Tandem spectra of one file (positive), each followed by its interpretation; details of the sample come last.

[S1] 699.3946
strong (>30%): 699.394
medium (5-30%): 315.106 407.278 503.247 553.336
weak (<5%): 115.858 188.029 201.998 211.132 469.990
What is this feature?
C34H60NaO13+; most likely C34H60O13 as [M+Na]+. No structure assigned. Likely class: Fatty Acyls. Confidence 0.93. Observed at 18.1 min.
Possible structures for C34H60O13 [M+Na]+ (probability): CCCCCCCC=CC(CC(=O)O)OC(=O)CC(CCCCCCC)OC1OC(C)C(O)C(O)C1OC1OC(C)C(O)C(O)C1O (in silico), p=12%; other, p=88%
Fragment ions: 211.132 C10H20NaO3+; 315.106 C12H20NaO8+; 407.278 C22H40NaO5+; 503.247 C22H40NaO11+; 553.336 C28H50NaO9+; 699.394 precursor

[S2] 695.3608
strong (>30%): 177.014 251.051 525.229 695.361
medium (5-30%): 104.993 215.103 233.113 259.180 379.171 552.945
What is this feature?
No annotation. Observed at 18.1 min.

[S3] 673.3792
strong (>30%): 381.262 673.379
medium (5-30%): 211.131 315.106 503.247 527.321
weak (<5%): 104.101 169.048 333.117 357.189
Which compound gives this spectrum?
Tentatively Rha-Rha-C10-C10, CCCCCCCC(CC(=O)O)OC(=O)CC(CCCCCCC)OC1OC(C)C(O)C(O)C1OC1OC(C)C(O)C(O)C1O or a related isomer (C32H58O13, [M+Na]+). Likely class: Fatty Acyls. Confidence 0.65. Observed at 18.9 min.
Possible structures for C32H58O13 [M+Na]+ (probability): Rha-Rha-C10-C10, CCCCCCCC(CC(=O)O)OC(=O)CC(CCCCCCC)OC1OC(C)C(O)C(O)C1OC1OC(C)C(O)C(O)C1O, p=65%; CCCCCCCC(CC(=O)O)OC(=O)CC(CCCCCCC)OC1OC(C)C(O)C(OC2OC(C)C(O)C(O)C2O)C1O, p=6%; CCCCCCCC(CC(=O)O)OC(=O)CC(CCCCCCC)OC1(OC2OC(C)C(O)C(O)C2O)COC(C)C(O)C1O, p=5%; CCCCCC(C)C(CC(=O)O)OC(=O)CC(OC1OC(C)C(O)C(O)C1OC1OC(C)C(O)C(O)C1O)C(C)CCCCC, p=4%; other, p=20%
Fragment ions: 169.048 C6H10NaO4+; 211.131 C10H20NaO3+; 315.106 C12H20NaO8+; 357.189 C16H30NaO7+; 381.262 C20H38NaO5+; 503.247 C22H40NaO11+; 527.321 C26H48NaO9+; 673.379 precursor

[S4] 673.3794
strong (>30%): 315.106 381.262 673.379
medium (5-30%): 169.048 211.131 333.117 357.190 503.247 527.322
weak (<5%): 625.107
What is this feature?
Tentatively Rha-Rha-C10-C10, CCCCCCCC(CC(=O)O)OC(=O)CC(CCCCCCC)OC1OC(C)C(O)C(O)C1OC1OC(C)C(O)C(O)C1O or a related isomer (C32H58O13, [M+Na]+). Likely class: Fatty Acyls. Confidence 0.65. Observed at 18.2 min.
Possible structures for C32H58O13 [M+Na]+ (probability): Rha-Rha-C10-C10, CCCCCCCC(CC(=O)O)OC(=O)CC(CCCCCCC)OC1OC(C)C(O)C(O)C1OC1OC(C)C(O)C(O)C1O, p=65%; CCCCCCCC(CC(=O)O)OC(=O)CC(CCCCCCC)OC1OC(C)C(O)C(OC2OC(C)C(O)C(O)C2O)C1O, p=6%; CCCCCCCC(CC(=O)O)OC(=O)CC(CCCCCCC)OC1(OC2OC(C)C(O)C(O)C2O)COC(C)C(O)C1O, p=5%; CCCCCC(C)C(CC(=O)O)OC(=O)CC(OC1OC(C)C(O)C(O)C1OC1OC(C)C(O)C(O)C1O)C(C)CCCCC, p=4%; other, p=20%
Fragment ions: 169.048 C6H10NaO4+; 211.131 C10H20NaO3+; 315.106 C12H20NaO8+; 333.117 C12H22NaO9+; 357.190 C16H30NaO7+; 381.262 C20H38NaO5+; 527.322 C26H48NaO9+; 673.379 precursor

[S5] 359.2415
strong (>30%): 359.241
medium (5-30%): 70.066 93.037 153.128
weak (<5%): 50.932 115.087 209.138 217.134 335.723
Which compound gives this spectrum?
Small ions: 153.128 C10H17O+, 115.087 C5H11N2O+. Observed at 17.7 min.

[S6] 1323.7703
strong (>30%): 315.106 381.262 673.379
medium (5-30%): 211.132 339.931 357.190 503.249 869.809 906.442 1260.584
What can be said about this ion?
The ion is C64H116NaO26+. Likely class: Fatty Acyls. Confidence 0.93. Observed at 18.3 min.
Fragment ions: 211.132 C10H20NaO3+; 315.106 C12H20NaO8+; 357.190 C16H30NaO7+; 381.262 C20H38NaO5+

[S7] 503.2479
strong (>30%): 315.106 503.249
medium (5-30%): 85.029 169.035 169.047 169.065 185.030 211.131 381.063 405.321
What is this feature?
Tentative composition C22H40NaO11+. May be an in-source fragment. Confidence 0.80. Observed at 18.9 min.
Fragment ions: 85.029 C4H5O2+; 169.035 C4H9O7+; 169.047 C6H10NaO4+; 169.065 C12H9O+; 185.030 C4H9O8+; 211.131 C10H20NaO3+; 315.106 C12H20NaO8+; 503.249 precursor

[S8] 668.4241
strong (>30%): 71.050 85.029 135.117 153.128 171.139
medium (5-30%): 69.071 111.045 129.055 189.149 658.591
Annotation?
Tentatively Rha-Rha-C10-C10, CCCCCCCC(CC(=O)O)OC(=O)CC(CCCCCCC)OC1OC(C)C(O)C(O)C1OC1OC(C)C(O)C(O)C1O or a related isomer (C32H58O13, [M+NH4]+). Confidence 0.52. Observed at 17.8 min.
Possible structures for C32H58O13 [M+NH4]+ (probability): Rha-Rha-C10-C10, CCCCCCCC(CC(=O)O)OC(=O)CC(CCCCCCC)OC1OC(C)C(O)C(O)C1OC1OC(C)C(O)C(O)C1O, p=26%; CCCCCCCC(CC(=O)O)OC(=O)CC(CCCCCCC)OC1OC(C)C(O)C(OC2OC(C)C(O)C(O)C2O)C1O, p=15%; other, p=59%
Fragment ions: 69.071 C5H9+; 71.050 C4H7O+; 85.029 C4H5O2+; 111.045 C6H7O2+; 129.055 C6H9O3+; 135.117 C10H15+; 153.128 C10H17O+; 171.139 C10H19O2+; 189.149 C10H21O3+

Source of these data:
Sample origin: Pseudomonas putida
Mass spectrometer: Q Exactive
Preparation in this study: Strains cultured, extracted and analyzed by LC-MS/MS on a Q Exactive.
Strain: NA-1
Title: Tiny Earth JGI strains Batch 1
Keywords: Tiny Earth, JGI, Antibiotic Discovery
MassIVE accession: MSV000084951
